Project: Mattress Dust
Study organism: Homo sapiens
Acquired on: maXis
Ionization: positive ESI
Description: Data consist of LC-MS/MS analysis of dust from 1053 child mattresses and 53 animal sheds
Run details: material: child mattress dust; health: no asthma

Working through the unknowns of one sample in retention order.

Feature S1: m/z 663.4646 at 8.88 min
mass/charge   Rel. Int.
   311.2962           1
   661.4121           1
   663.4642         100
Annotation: Likely formula C33H68O11 ([M+Na]+, ion C33H68NaO11+). This ion alone may not settle the call.
Assigned peaks: 663.4642 C33H68NaO11+ precursor; 311.2962 C20H39O2+

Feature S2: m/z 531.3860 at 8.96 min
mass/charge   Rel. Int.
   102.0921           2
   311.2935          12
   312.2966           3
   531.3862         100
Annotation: Tentative composition C27H56NaO8+. This ion alone may not settle the call.
Assigned peaks: 531.3862 C27H56NaO8+ precursor; 311.2935 C20H39O2+

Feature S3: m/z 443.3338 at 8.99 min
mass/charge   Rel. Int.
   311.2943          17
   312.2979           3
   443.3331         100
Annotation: Likely formula C23H48O6 ([M+Na]+, ion C23H48NaO6+). This ion alone may not settle the call.
Assigned peaks: 443.3331 C23H48NaO6+ precursor; 311.2943 C20H39O2+ (loss of C3H9NaO4)

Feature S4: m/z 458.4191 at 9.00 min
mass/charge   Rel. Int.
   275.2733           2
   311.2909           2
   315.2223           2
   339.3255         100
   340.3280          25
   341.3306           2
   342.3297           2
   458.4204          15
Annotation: Tentative formulas, best first: C27H56NO4+ (64% of fragment height). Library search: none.

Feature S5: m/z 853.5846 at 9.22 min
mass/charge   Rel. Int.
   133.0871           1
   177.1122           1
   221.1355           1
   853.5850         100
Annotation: Likely formula C42H86O15 ([M+Na]+, ion C42H86NaO15+). This ion alone may not settle the call.

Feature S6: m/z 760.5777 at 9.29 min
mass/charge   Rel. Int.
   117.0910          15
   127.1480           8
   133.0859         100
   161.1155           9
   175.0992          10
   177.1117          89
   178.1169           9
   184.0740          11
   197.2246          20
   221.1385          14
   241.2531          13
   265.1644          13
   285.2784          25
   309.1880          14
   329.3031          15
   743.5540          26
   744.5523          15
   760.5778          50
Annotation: [M+NH4]+ of C38H78O13; a weak lead is CCCCCCCCCCCCCCOCCOCCOCCOCCOCCOCCOCCOCCOCCOCCOCCOCCO or something close to it.
Assigned peaks: 760.5778 C38H82NO13+ precursor; 744.5523 C37H78NO13+ (loss of CH4); 743.5540 C38H79O13+ (loss of NH3); 329.3031 C20H41O3+; 285.2784 C18H37O2+; 265.1644 C12H25O6+; 241.2531 C16H33O+; 221.1385 C10H21O5+; 197.2246 C14H29+; 184.0740 C12H10NO+; 161.1155 C8H17O3+; 127.1480 C9H19+; 117.0910 C6H13O2+
Possible structures for C38H78O13 [M+NH4]+ (probability): CCCCCCCCCCCCCCOCCOCCOCCOCCOCCOCCOCCOCCOCCOCCOCCOCCO, p=0.38; not listed, p=0.62

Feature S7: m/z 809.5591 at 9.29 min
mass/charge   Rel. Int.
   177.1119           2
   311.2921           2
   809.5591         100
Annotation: Likely formula C40H82O14 ([M+Na]+, ion C40H82NaO14+). This ion alone may not settle the call.
Assigned peaks: 809.5591 C40H82NaO14+ precursor; 311.2921 C20H39O2+

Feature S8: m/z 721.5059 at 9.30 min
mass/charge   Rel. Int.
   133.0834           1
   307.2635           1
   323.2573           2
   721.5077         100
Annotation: Likely formula C36H74O12 ([M+Na]+, ion C36H74NaO12+). This ion alone may not settle the call.
